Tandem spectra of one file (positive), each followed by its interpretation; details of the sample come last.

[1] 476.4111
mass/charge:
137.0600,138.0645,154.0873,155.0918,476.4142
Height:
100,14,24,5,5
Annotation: Tentative composition C30H54NO3+. Likely class: Phenols. Confidence 0.86. It comes off at 602 s.
Fragment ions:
  137.0600 = C8H9O2+
  154.0873 = C8H12NO2+
  476.4142 = C30H54NO3+ precursor

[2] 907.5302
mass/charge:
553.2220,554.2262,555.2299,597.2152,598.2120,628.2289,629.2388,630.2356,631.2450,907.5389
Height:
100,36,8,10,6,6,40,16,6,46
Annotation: Tentative composition C55H72N4NaO6+. Confidence 0.51. It comes off at 778 s.
Fragment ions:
  553.2220 = C33H30N4NaO3+
  597.2152 = C34H30N4NaO5+
  907.5389 = C55H72N4NaO6+ precursor
Candidates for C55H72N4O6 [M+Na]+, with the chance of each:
  13% Pheophytin-b, C=Cc1c(C)c2cc3nc(c4c5[nH]c(cc6nc(cc1[nH]2)C(C=O)=C6CC)c(C)c5C(=O)C4C(=O)OC)C(CCC(=O)OCC=C(C)CCCC(C)CCCC(C)CCCC(C)C)C3C
  87% something else

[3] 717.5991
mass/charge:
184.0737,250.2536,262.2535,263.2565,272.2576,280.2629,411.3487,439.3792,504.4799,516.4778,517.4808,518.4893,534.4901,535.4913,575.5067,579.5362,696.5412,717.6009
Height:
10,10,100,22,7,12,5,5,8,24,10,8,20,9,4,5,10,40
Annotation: Composition C43H82NaO6+; not identified further. A better scan would help confirm this. Much of the strong signal is not assigned to this ion. It comes off at 598 s.

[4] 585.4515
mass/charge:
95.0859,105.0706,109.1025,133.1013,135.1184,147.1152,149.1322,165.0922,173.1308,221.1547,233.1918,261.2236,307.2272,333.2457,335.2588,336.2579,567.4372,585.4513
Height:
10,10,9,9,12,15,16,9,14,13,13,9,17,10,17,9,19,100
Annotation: Composition C37H61O5+; not identified further. Likely class: Glycerolipids. Confidence 1.00. It comes off at 551 s.
Fragment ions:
  95.0859 = C7H11+
  105.0706 = C8H9+
  109.1025 = C8H13+
  133.1013 = C10H13+
  149.1322 = C11H17+
  165.0922 = C10H13O2+
  221.1547 = C14H21O2+
  233.1918 = C16H25O+
  307.2272 = C19H31O3+
  335.2588 = C21H35O3+
  585.4513 = C37H61O5+ precursor

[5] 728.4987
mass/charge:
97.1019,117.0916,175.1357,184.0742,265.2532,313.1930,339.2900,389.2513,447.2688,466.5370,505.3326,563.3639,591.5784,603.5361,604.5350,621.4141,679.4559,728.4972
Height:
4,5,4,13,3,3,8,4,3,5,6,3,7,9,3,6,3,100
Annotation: Small ions: 117.0916 C6H13O2+, 97.1019 C7H13+. It comes off at 584 s.

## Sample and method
Source given for the study: food metagenome
Instrument: maXis
Preparation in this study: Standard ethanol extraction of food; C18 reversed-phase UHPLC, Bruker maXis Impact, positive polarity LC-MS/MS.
Method: C18 RP-UHPLC, positive polarity, maXis Impact
Extract: ethanol
Food item: Greens with beets
Material: food
Title: GFOP - Food - Plate9 complex
Repository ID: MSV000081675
